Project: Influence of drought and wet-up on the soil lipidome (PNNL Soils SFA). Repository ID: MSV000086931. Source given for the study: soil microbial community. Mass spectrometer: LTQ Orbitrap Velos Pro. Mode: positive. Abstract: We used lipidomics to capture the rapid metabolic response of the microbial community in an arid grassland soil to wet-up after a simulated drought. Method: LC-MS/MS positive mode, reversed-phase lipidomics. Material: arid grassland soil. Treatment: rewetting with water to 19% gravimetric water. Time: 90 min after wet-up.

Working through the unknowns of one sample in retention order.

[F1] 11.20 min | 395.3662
{"x": [395.3658,255.2100,247.2411,241.1947,213.1633,199.1477,173.1321,161.1322,159.1165,149.1322,147.1166,145.1009,137.1322,135.1165,133.1008,131.0852,123.1165,111.1164,109.1008,107.0851,97.1007,95.0850], "ab": [100,3,2,3,2,2,4,3,11,2,8,11,2,2,6,2,3,2,4,3,2,4], "ion": ["C29H47+ precursor","C19H27+","C18H31+","C18H25+","C16H21+","C15H19+","C13H17+","C12H17+","C12H15+","C11H17+","C11H15+","C11H13+","C10H17+","C10H15+","C10H13+","C10H11+","C9H15+","C8H15+","C8H13+","C8H11+","C7H13+","C7H11+"]}
Annotation?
Ion formula probably C29H47+. Class: Steroids and steroid derivatives. (p = 0.88).
Chance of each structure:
  Ikshusterol, CCC(CCC(C)C1CCC2C3C(O)C=C4CC(O)CCC4(C)C3CCC12C)C(C)C as [M+H-2H2O]+, p=0.19
  Stigmast-4-ene-3,6-diol, CCC(CCC(C)C1CCC2C3CC(O)C4=CC(O)CCC4(C)C3CCC12C)C(C)C as [M+H-2H2O]+, p=0.04
  CCC(CCC(C)C1CCC2C3C=CC4=CC=CCC4(C)C3CCC12C)C(C)C as [M+H]+, p=0.04
  none of these, p=0.73

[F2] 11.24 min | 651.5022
{"x": [651.5016,439.3522,421.3418,393.3467,326.2684,308.2581,307.1532,231.1700,227.1751,213.1592,199.1803,185.1646], "ab": [6,6,100,74,4,5,4,17,8,3,14,8], "ion": ["C36H67N4O6+ precursor","C25H47N2O4+","C25H45N2O3+","C24H45N2O2+","","C19H34NO2+","","C11H23N2O3+","C12H23N2O2+","","C11H23N2O+","C10H21N2O+"]}
Annotation?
Ion formula probably C36H67N4O6+. (p = 0.64)

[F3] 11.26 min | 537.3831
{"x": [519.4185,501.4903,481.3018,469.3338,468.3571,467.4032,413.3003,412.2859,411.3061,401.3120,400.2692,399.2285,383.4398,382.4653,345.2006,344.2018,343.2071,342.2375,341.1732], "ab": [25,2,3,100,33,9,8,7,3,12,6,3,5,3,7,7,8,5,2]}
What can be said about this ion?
Ion formula probably C35H51O4+. What was isolated is the M+2 isotope of that ion.

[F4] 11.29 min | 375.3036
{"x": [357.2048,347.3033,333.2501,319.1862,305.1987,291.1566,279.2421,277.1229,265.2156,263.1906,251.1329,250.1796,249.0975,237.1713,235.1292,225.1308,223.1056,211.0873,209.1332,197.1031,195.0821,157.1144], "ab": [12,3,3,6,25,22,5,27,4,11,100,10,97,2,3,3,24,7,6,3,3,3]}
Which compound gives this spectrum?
The ion is C28H39+. This scan alone may not settle the call. Some main peaks are unassigned, so the spectrum may be mixed.

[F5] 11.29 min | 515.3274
{"x": [515.3259,459.2650,403.2024,347.1397], "ab": [5,41,100,18], "ion": ["C31H48O4P+ precursor","C27H40O4P+","C23H32O4P+","C19H24O4P+"]}
Which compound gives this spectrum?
Ion C31H48O4P+, likely [M+H]+ of C31H47O4P; structure open. (p = 0.85)

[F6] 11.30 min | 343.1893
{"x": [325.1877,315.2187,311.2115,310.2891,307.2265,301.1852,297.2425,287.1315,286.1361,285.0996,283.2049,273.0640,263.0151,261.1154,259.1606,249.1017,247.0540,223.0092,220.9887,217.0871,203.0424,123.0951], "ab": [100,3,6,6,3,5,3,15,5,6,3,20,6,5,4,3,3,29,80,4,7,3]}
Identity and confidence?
The ion is C21H27O4+. This scan alone may not settle the call. Some main peaks are unassigned, so the spectrum may be mixed.

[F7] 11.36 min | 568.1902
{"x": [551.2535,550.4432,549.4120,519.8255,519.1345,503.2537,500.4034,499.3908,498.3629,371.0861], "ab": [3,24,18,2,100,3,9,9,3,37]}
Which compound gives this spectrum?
Reads as siloxane background ion. This scan alone may not settle the call. (p = 0.93)

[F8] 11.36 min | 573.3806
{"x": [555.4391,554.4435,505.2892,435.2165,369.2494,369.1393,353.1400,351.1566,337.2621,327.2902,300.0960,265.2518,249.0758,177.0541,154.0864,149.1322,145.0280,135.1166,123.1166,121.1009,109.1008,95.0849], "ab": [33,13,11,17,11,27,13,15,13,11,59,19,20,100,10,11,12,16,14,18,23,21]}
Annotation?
Low-mass fragments fit 154.0864 C8H12NO2+, 149.1322 C11H17+, 135.1166 C10H15+, 123.1166 C9H15+, 121.1009 C9H13+, 109.1008 C8H13+, 95.0849 C7H11+.

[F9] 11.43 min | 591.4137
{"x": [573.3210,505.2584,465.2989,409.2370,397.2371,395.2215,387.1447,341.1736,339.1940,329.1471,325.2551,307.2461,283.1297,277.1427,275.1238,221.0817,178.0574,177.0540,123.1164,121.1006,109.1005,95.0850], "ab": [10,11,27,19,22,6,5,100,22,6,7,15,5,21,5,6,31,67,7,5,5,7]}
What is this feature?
Low-mass fragments fit 123.1164 C9H15+, 109.1005 C8H13+, 95.0850 C7H11+.

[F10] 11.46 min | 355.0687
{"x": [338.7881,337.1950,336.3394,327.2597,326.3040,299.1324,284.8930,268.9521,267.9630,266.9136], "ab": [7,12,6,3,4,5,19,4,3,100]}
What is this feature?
Reads as siloxane background ion. This scan alone may not settle the call. (p = 0.93)

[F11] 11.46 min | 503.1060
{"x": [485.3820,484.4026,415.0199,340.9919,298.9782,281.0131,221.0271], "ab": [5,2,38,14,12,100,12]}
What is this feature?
Reads as siloxane background ion. This scan alone may not settle the call. (p = 0.93)

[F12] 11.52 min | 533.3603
{"x": [533.3600,515.3503,465.2983,463.3200,447.2881,409.2357,407.2567,397.2361,395.2216,391.2256,379.2256,343.1891,341.1735,339.1940,331.1893,329.1735,283.2412,277.1424,275.1269,221.0800,177.0540,133.1005], "ab": [19,8,79,8,9,35,4,45,6,9,4,9,100,30,4,4,5,35,29,7,7,4], "ion": ["C35H49O4+ precursor","C35H47O3+","C30H41O4+","C31H43O3+","C30H39O3+","C26H33O4+","C27H35O3+","C25H33O4+","C25H31O4+","C26H31O3+","","C21H27O4+","C21H25O4+","C22H27O3+","","","C21H31+","C16H21O4+","C16H19O4+","C12H13O4+","C10H9O3+",""]}
Identity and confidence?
Ion formula probably C35H49O4+. (p = 0.87)

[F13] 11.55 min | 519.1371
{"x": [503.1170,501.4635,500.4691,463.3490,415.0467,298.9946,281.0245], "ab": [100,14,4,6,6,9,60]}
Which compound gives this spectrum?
Reads as siloxane background ion. This scan alone may not settle the call. (p = 0.93)

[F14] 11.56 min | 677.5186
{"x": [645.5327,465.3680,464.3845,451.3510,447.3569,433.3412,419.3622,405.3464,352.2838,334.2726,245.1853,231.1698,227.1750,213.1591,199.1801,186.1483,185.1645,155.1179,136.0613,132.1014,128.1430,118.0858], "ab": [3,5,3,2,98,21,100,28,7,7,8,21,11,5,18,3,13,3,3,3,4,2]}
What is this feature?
Ranked ion formulas (unconfirmed): C36H74N2O7P+ (98% of fragment height); C38H69N4O6+ (95% of fragment height).

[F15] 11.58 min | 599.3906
{"x": [599.3842,387.2153,371.2197,369.2041,347.1841,345.1705,331.1530,315.1584,313.1424,303.1579,297.1477,295.1322,291.1581,275.1637,259.0959,247.0956,241.0854,235.0959,229.0853,221.1531,219.1010,209.0803], "ab": [6,10,7,5,6,5,100,46,37,6,9,7,27,17,25,7,12,13,7,8,34,5], "ion": ["","C23H31O5+","C23H31O4+","C23H29O4+","C20H27O5+","","C19H23O5+","C19H23O4+","C19H21O4+","C18H23O4+","C19H21O3+","C19H19O3+","C17H23O4+","C17H23O3+","C15H15O4+","C14H15O4+","C15H13O3+","C13H15O4+","C14H13O3+","C14H21O2+","C13H15O3+","C11H13O4+"]}
Annotation?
Ion formula probably C36H55O7+. Another ion of the same compound would help confirm this. (p = 0.58)

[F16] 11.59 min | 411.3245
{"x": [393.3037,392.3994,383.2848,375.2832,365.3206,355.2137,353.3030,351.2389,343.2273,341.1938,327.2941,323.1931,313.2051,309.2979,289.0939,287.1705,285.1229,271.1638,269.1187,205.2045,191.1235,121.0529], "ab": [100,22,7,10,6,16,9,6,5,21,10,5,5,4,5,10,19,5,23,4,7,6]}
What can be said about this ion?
Ion formula probably C28H43O2+. This scan alone may not settle the call. Some main peaks are unassigned, so the spectrum may be mixed.

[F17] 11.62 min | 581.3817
{"x": [581.3810,563.3643,525.3206,513.3177,495.3093,457.2563,441.2625,439.2459,377.1953,373.1992,361.2006,359.1847,355.1892,307.1521,305.1368,291.1579,289.1422,275.1276,135.1165,133.1008,109.1007,95.0849], "ab": [100,45,38,41,36,37,40,34,37,38,34,46,42,43,41,58,57,43,89,36,52,48], "ion": ["C36H53O6+ precursor","","C32H45O6+","C31H45O6+","C31H43O5+","C27H37O6+","C27H37O5+","C27H35O5+","C21H29O6+","C22H29O5+","C21H29O5+","C21H27O5+","C22H27O4+","C17H23O5+","C17H21O5+","C17H23O4+","C17H21O4+","C16H19O4+","C10H15+","C10H13+","C8H13+","C7H11+"]}
Identity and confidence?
Ion formula probably C36H53O6+. (p = 0.88)

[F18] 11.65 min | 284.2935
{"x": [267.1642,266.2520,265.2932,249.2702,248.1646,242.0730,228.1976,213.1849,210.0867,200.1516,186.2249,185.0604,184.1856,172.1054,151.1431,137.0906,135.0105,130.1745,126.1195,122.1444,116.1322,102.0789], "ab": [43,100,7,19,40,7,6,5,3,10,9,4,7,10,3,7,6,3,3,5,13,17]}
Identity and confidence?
Ion formula probably C18H38NO+. Some main peaks are unassigned, so the spectrum may be mixed.

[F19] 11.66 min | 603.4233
{"x": [586.5083,585.4963,584.5106,567.5195,547.4803,535.3994,534.4377,529.4180,409.4705,251.0487,177.0022,145.0007], "ab": [2,36,12,4,3,8,2,5,3,10,100,15], "ion": ["","","","","","C32H55O6+","","","","","C5H5O7+",""]}
Best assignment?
Ion formula probably C36H59O7+. This scan alone may not settle the call. (p = 0.83)

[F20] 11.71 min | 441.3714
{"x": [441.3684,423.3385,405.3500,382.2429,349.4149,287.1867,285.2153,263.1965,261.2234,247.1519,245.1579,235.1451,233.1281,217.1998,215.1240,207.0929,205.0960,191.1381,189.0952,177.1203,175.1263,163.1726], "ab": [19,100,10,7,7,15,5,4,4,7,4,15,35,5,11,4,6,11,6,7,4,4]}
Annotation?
Ion formula probably C30H49O2+. This scan alone may not settle the call. Some main peaks are unassigned, so the spectrum may be mixed.

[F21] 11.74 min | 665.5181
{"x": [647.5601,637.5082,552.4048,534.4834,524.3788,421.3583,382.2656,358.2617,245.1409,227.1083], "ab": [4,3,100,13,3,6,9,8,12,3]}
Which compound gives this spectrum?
Ion formula probably C37H69N4O6+. This scan alone may not settle the call.

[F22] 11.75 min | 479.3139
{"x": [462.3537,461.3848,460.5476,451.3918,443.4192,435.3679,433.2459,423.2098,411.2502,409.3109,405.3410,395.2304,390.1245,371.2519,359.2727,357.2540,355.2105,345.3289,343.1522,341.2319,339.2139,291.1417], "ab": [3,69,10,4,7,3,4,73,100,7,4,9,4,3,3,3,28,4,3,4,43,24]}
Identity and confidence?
Ion formula probably C31H43O4+. This scan alone may not settle the call. Some main peaks are unassigned, so the spectrum may be mixed.
